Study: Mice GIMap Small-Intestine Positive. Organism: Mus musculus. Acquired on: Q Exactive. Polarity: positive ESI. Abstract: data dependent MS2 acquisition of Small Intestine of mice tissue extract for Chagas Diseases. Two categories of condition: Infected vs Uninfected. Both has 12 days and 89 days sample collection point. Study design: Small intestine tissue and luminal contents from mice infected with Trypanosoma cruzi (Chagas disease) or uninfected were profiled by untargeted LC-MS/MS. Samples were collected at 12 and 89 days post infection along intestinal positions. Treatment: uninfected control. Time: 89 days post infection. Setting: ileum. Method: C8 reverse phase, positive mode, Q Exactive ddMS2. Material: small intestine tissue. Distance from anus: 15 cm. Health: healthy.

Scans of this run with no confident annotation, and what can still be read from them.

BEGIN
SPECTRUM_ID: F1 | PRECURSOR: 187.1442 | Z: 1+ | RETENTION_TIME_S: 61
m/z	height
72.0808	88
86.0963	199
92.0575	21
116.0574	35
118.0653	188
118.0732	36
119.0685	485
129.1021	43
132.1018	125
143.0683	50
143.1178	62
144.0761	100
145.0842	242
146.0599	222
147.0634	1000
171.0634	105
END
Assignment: Ion formula C9H19N2O2+; adduct and structure open. A better scan would help confirm this. Some main peaks are unassigned, so the spectrum may be mixed.

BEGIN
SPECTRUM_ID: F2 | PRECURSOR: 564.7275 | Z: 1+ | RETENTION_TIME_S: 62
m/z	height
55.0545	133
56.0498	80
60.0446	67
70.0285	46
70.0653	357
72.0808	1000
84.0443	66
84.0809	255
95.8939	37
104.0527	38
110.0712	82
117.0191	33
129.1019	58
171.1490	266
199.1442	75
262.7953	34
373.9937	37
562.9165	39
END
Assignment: Fragments with one fitting formula: 171.1490 C9H19N2O+, 129.1019 C6H13N2O+, 110.0712 C5H8N3+, 84.0809 C5H10N+, 84.0443 C4H6NO+, 72.0808 C4H10N+, 70.0653 C4H8N+, 60.0446 C2H6NO+, 56.0498 C3H6N+, 55.0545 C4H7+. Possible markers: 84.0809 (lysine or pipecolate immonium), 70.0653 (proline immonium). Formula: undetermined. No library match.

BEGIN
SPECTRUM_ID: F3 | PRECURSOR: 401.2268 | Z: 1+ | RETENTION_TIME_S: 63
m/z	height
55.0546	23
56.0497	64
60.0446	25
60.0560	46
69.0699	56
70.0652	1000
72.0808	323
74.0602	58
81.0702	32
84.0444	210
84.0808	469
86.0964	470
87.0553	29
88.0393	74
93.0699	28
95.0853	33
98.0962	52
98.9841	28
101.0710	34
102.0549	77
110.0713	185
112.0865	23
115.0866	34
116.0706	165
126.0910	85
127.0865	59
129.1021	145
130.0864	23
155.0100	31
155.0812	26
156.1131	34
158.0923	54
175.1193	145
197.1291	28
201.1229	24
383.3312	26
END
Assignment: Fragments with one fitting formula: 158.0923 C6H12N3O2+, 129.1021 C6H13N2O+, 127.0865 C6H11N2O+, 126.0910 C7H12NO+, 116.0706 C5H10NO2+, 110.0713 C5H8N3+, 102.0549 C4H8NO2+, 98.0962 C6H12N+, 88.0393 C3H6NO2+, 86.0964 C5H12N+, 84.0808 C5H10N+, 84.0444 C4H6NO+, 74.0602 C3H8NO+, 72.0808 C4H10N+, 70.0652 C4H8N+, 69.0699 C5H9+, 56.0497 C3H6N+. Possible markers: 110.0713 (histidine immonium), 86.0964 (leucine or isoleucine immonium), 84.0808 (lysine or pipecolate immonium). Candidate ion formulas, none certain: C19H33N2O7+ (84% of fragment height). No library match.

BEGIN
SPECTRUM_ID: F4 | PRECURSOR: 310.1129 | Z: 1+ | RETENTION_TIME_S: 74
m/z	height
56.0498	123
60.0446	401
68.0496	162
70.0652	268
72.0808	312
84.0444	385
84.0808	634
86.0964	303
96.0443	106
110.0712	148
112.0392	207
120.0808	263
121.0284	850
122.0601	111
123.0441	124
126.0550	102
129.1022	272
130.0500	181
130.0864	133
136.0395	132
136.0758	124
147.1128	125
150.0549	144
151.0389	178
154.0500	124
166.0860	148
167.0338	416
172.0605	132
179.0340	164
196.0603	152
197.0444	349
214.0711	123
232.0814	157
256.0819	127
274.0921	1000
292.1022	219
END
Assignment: Likely N-acetylneuraminate, CC(=O)NC1C(O)CC(O)(C(=O)O)OC1C(O)C(O)CO or a close isomer (C11H19NO9, [M+H]+).
Structure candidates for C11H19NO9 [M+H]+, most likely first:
N-acetylneuraminate, CC(=O)NC1C(O)CC(O)(C(=O)O)OC1C(O)C(O)CO, p=48%
Aceneuramic acid, CC(=O)NC(C(O)CC(=O)C(=O)O)C(O)C(O)C(O)CO, p=6%
not listed, p=46%
Peak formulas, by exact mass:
56.0498 = C3H6N+
60.0446 = C2H6NO+
68.0496 = C4H6N+
70.0652 = C4H8N+
72.0808 = C4H10N+
84.0444 = C4H6NO+
84.0808 = C5H10N+
86.0964 = C5H12N+
96.0443 = C5H6NO+
112.0392 = C5H6NO2+
120.0808 = C8H10N+
121.0284 = C7H5O2+
122.0601 = C7H8NO+
123.0441 = C7H7O2+
126.0550 = C6H8NO2+
130.0500 = C5H8NO3+
130.0864 = C6H12NO2+
136.0395 = C7H6NO2+
136.0758 = C8H10NO+
150.0549 = C8H8NO2+
151.0389 = C8H7O3+
154.0500 = C7H8NO3+
166.0860 = C9H12NO2+
167.0338 = C8H7O4+
172.0605 = C7H10NO4+
179.0340 = C9H7O4+
196.0603 = C9H10NO4+
197.0444 = C9H9O5+
214.0711 = C9H12NO5+
232.0814 = C9H14NO6+
256.0819 = C11H14NO6+
274.0921 = C11H16NO7+
292.1022 = C11H18NO8+

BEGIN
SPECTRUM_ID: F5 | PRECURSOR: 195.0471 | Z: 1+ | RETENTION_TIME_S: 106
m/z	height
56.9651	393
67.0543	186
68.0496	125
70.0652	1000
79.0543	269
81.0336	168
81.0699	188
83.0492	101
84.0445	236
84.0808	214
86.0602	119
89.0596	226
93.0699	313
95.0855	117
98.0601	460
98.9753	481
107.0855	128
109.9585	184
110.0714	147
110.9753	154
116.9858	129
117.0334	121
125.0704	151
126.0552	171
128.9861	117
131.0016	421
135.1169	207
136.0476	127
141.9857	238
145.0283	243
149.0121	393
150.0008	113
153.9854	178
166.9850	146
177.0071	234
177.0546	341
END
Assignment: Fragments with one fitting formula: 107.0855 C8H11+, 93.0699 C7H9+, 83.0492 C5H7O+, 81.0699 C6H9+, 81.0336 C5H5O+, 79.0543 C6H7+, 67.0543 C5H7+. Formula: undetermined. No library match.

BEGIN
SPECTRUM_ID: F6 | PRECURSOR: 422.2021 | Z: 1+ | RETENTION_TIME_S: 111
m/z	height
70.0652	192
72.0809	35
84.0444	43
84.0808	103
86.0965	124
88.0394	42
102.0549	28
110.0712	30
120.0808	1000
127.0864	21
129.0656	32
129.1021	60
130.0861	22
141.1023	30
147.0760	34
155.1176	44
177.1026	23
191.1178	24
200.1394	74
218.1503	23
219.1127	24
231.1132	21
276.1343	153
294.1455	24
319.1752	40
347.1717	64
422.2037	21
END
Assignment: Likely formula C19H27N5O6 ([M+H]+, ion C19H28N5O6+). A better scan would help confirm this.
Peak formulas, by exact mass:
70.0652 = C4H8N+
84.0444 = C4H6NO+
84.0808 = C5H10N+
86.0965 = C5H12N+
88.0394 = C3H6NO2+
120.0808 = C8H10N+
129.1021 = C6H13N2O+
155.1176 = C8H15N2O+
200.1394 = C9H18N3O2+
276.1343 = C14H18N3O3+
347.1717 = C17H23N4O4+
422.2037 = precursor

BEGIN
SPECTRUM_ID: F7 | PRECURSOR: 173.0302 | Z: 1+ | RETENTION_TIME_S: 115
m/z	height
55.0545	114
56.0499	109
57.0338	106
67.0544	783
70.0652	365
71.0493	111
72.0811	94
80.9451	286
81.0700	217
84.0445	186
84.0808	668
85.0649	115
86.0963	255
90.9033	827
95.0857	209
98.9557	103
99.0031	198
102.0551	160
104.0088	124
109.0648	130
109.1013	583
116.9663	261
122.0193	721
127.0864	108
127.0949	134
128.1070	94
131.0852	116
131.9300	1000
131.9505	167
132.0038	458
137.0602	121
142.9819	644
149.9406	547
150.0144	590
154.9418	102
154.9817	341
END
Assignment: Fragments with one fitting formula: 102.0551 C4H8NO2+. Formula: undetermined. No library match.

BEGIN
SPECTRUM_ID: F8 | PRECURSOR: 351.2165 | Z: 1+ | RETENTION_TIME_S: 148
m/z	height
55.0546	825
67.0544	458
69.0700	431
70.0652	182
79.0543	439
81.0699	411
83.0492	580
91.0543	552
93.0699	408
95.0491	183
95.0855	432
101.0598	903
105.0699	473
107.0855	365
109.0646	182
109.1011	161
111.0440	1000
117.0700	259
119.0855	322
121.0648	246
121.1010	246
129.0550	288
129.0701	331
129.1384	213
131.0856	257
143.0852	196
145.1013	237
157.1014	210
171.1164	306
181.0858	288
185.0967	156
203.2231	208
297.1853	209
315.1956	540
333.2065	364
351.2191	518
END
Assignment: Losses from the precursor: H2O to 333.2065, 2 H2O to 315.1956, 3 H2O to 297.1853. Fragments with one fitting formula: 171.1164 C13H15+, 157.1014 C12H13+, 145.1013 C11H13+, 143.0852 C11H11+, 131.0856 C10H11+, 129.1384 C7H17N2+, 129.0701 C10H9+, 129.0550 C6H9O3+, 121.1010 C9H13+, 121.0648 C8H9O+, 119.0855 C9H11+, 117.0700 C9H9+, 111.0440 C6H7O2+, 109.1011 C8H13+, 109.0646 C7H9O+, 107.0855 C8H11+, 105.0699 C8H9+, 101.0598 C5H9O2+, 95.0855 C7H11+, 95.0491 C6H7O+, 93.0699 C7H9+, 91.0543 C7H7+, 83.0492 C5H7O+, 81.0699 C6H9+, 79.0543 C6H7+, 70.0652 C4H8N+, 69.0700 C5H9+, 67.0544 C5H7+, 55.0546 C4H7+. Possible markers: 91.0543 (benzyl or tropylium), 70.0652 (proline immonium). Formula: undetermined. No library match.

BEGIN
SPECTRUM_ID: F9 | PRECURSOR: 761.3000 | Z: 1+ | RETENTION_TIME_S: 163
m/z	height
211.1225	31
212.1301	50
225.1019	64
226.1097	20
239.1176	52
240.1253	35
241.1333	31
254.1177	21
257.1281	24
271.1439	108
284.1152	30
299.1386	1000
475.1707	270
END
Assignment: Likely formula C39H44N4O12 ([M+H]+, ion C39H45N4O12+).
Structure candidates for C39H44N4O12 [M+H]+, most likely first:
Bilirubin glucuronide, C=CC1=C(C)C(=Cc2[nH]c(Cc3[nH]c(C=C4NC(=O)C(C)=C4C=C)c(C)c3CCC(=O)O)c(CCC(=O)OC3OC(C(=O)O)C(O)C(O)C3O)c2C)NC1=O, p=27%
mono(glucosyluronic acid)bilirubin, C=CC1=C(C)C(=Cc2[nH]c(Cc3[nH]c(C=C4NC(=O)C(C)=C4C=C)c(C)c3CCC(=O)OC3OC(C(=O)O)C(O)C(O)C3O)c(CCC(=O)O)c2C)NC1=O, p=24%
C=CC1=C(C)C(=Cc2[nH]c(Cc3[nH]c(C=C4NC(=O)C(C)=C4C=C)c(C)c3CCC(=O)OC3C(O)C(O)OC(C(=O)O)C3O)c(CCC(=O)O)c2C)NC1=O, p=6%
C=CC1=C(C)C(=Cc2[nH]c(Cc3[nH]c(C=C4NC(=O)C(C)=C4C=C)c(C)c3CCC(=O)O)c(CCC(=O)OC3C(O)C(O)OC(C(=O)O)C3O)c2C)NC1=O, p=6%
C=CC1=C(C)C(=Cc2[nH]c(Cc3[nH]c(C=C4NC(=O)C(C)=C4C=C)c(C)c3CCC(=O)O)c(CCC(=O)OC3C(O)OC(C(=O)O)C(O)C3O)c2C)NC1=O, p=4%
not listed, p=33%
Peak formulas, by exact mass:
225.1019 = C14H13N2O+
239.1176 = C15H15N2O+
271.1439 = C16H19N2O2+
299.1386 = C17H19N2O3+
475.1707 = C23H27N2O9+

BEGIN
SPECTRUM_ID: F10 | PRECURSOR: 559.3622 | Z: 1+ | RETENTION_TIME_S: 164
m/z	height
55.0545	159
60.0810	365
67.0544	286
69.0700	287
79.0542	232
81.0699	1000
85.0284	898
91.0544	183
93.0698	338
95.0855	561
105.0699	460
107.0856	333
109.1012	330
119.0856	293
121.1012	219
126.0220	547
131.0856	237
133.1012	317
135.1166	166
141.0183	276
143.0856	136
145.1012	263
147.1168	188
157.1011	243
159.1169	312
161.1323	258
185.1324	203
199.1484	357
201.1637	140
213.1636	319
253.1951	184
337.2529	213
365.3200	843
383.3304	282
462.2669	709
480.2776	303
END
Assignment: Losses from the precursor: C6H8O6 to 383.3304. Fragments with one fitting formula: 161.1323 C12H17+, 159.1169 C12H15+, 157.1011 C12H13+, 147.1168 C11H15+, 145.1012 C11H13+, 143.0856 C11H11+, 141.0183 C6H5O4+, 135.1166 C10H15+, 133.1012 C10H13+, 131.0856 C10H11+, 121.1012 C9H13+, 119.0856 C9H11+, 109.1012 C8H13+, 107.0856 C8H11+, 105.0699 C8H9+, 95.0855 C7H11+, 93.0698 C7H9+, 91.0544 C7H7+, 85.0284 C4H5O2+, 81.0699 C6H9+, 79.0542 C6H7+, 69.0700 C5H9+, 67.0544 C5H7+, 60.0810 C3H10N+, 55.0545 C4H7+. Possible markers: 91.0544 (benzyl or tropylium), 85.0284 (the acylcarnitine marker). Formula: undetermined. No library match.

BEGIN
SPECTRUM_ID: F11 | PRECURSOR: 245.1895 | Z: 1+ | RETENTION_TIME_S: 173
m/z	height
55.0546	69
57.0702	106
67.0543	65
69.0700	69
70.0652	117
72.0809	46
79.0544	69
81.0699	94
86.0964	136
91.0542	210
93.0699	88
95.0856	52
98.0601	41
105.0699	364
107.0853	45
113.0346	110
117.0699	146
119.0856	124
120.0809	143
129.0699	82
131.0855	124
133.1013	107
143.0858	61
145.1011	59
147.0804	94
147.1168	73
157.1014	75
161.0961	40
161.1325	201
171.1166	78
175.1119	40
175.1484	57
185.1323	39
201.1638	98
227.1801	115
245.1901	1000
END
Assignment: Losses from the precursor: H2O to 227.1801. Fragments with one fitting formula: 171.1166 C13H15+, 161.1325 C12H17+, 157.1014 C12H13+, 147.1168 C11H15+, 145.1011 C11H13+, 143.0858 C11H11+, 133.1013 C10H13+, 131.0855 C10H11+, 129.0699 C10H9+, 119.0856 C9H11+, 117.0699 C9H9+, 107.0853 C8H11+, 105.0699 C8H9+, 95.0856 C7H11+, 93.0699 C7H9+, 91.0542 C7H7+, 81.0699 C6H9+, 79.0544 C6H7+, 69.0700 C5H9+, 67.0543 C5H7+, 57.0702 C4H9+, 55.0546 C4H7+. Possible markers: 91.0542 (benzyl or tropylium). Formula: undetermined. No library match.

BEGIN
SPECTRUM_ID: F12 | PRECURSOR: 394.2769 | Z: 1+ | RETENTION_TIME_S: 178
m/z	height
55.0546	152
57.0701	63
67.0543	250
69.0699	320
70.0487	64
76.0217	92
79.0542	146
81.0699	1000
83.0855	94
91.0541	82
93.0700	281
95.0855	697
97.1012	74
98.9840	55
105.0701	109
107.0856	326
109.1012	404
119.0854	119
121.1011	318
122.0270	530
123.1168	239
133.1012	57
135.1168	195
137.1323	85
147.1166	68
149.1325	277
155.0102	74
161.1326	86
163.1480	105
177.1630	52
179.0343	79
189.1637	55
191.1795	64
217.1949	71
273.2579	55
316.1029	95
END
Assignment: [M+H]+ of C23H39NO2S; best candidate, uncertain: S-geranylgeranyl-cysteine, CC(C)=CCCC(C)=CCCC(C)=CCCC(C)=CCSCC(N)C(=O)O.
Structure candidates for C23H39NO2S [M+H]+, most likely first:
S-geranylgeranyl-cysteine, CC(C)=CCCC(C)=CCCC(C)=CCCC(C)=CCSCC(N)C(=O)O, p=58%
CC(C)=CCCC(C)=CCC(C=C(C)CCC=C(C)C)SCC(N)C(=O)O, p=6%
CC(C)=CCCC(C)=CCCC(C)=CCCC(C)=CCNC(CS)C(=O)O, p=5%
CC(C)=CCCC(C)=CCCC(C)=CCCC(C)=CCOC(=O)C(N)CS, p=3%
not listed, p=28%
Peak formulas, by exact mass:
55.0546 = C4H7+
57.0701 = C4H9+
67.0543 = C5H7+
69.0699 = C5H9+
76.0217 = C2H6NS+
79.0542 = C6H7+
81.0699 = C6H9+
83.0855 = C6H11+
91.0541 = C7H7+
93.0700 = C7H9+
95.0855 = C7H11+
97.1012 = C7H13+
105.0701 = C8H9+
107.0856 = C8H11+
109.1012 = C8H13+
119.0854 = C9H11+
121.1011 = C9H13+
122.0270 = C3H8NO2S+
123.1168 = C9H15+
133.1012 = C10H13+
135.1168 = C10H15+
137.1323 = C10H17+
147.1166 = C11H15+
149.1325 = C11H17+
161.1326 = C12H17+
163.1480 = C12H19+
177.1630 = C13H21+
189.1637 = C14H21+
191.1795 = C14H23+
217.1949 = C16H25+
273.2579 = C20H33+

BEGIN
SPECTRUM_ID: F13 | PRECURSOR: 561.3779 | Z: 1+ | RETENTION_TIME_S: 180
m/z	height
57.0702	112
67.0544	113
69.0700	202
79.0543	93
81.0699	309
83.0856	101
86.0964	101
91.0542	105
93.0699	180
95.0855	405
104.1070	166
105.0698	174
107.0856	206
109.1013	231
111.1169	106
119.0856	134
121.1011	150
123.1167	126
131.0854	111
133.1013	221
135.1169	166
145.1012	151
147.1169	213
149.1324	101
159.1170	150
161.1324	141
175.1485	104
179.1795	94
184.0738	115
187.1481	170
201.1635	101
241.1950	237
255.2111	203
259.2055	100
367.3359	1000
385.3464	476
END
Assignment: Losses from the precursor: C6H8O6 to 385.3464. Fragments with one fitting formula: 161.1324 C12H17+, 159.1170 C12H15+, 149.1324 C11H17+, 147.1169 C11H15+, 145.1012 C11H13+, 135.1169 C10H15+, 133.1013 C10H13+, 131.0854 C10H11+, 123.1167 C9H15+, 121.1011 C9H13+, 119.0856 C9H11+, 111.1169 C8H15+, 109.1013 C8H13+, 107.0856 C8H11+, 105.0698 C8H9+, 104.1070 C5H14NO+, 95.0855 C7H11+, 93.0699 C7H9+, 91.0542 C7H7+, 86.0964 C5H12N+, 83.0856 C6H11+, 81.0699 C6H9+, 79.0543 C6H7+, 69.0700 C5H9+, 67.0544 C5H7+, 57.0702 C4H9+. Possible markers: 104.1070 (choline). Formula: undetermined. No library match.

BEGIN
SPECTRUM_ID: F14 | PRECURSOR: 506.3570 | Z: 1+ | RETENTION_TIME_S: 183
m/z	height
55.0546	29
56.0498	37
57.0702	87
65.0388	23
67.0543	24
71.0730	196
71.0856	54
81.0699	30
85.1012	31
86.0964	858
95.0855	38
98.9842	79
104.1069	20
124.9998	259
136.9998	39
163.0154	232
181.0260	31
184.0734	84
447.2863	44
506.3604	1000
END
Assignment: Fragments with one fitting formula: 86.0964 C5H12N+, 71.0856 C5H11+, 57.0702 C4H9+. Formula: undetermined. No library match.

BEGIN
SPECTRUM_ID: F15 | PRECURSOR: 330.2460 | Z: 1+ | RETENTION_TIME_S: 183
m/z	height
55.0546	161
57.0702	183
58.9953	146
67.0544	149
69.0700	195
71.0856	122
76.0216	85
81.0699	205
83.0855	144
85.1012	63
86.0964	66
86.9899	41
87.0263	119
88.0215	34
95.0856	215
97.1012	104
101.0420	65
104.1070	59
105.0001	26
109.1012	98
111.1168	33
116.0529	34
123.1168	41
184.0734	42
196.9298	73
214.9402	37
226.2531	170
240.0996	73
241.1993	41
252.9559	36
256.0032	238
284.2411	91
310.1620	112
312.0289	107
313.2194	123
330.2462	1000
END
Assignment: Likely formula C18H35NO2S ([M+H]+, ion C18H36NO2S+).
Structure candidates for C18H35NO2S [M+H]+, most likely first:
CCCCCCCCCCCCCCC1NC(C(=O)O)CS1 (in silico), p=21%
not listed, p=79%
Peak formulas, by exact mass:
55.0546 = C4H7+
57.0702 = C4H9+
58.9953 = C2H3S+
67.0544 = C5H7+
69.0700 = C5H9+
71.0856 = C5H11+
76.0216 = C2H6NS+
81.0699 = C6H9+
83.0855 = C6H11+
85.1012 = C6H13+
86.0964 = C5H12N+
86.9899 = C3H3OS+
87.0263 = C4H7S+
88.0215 = C3H6NS+
95.0856 = C7H11+
97.1012 = C7H13+
101.0420 = C5H9S+
104.1070 = C5H14NO+
105.0001 = C3H5O2S+
109.1012 = C8H13+
111.1168 = C8H15+
116.0529 = C5H10NS+
123.1168 = C9H15+
226.2531 = C15H32N+
241.1993 = C15H29S+
284.2411 = C17H34NS+
313.2194 = C18H33O2S+
330.2462 = precursor
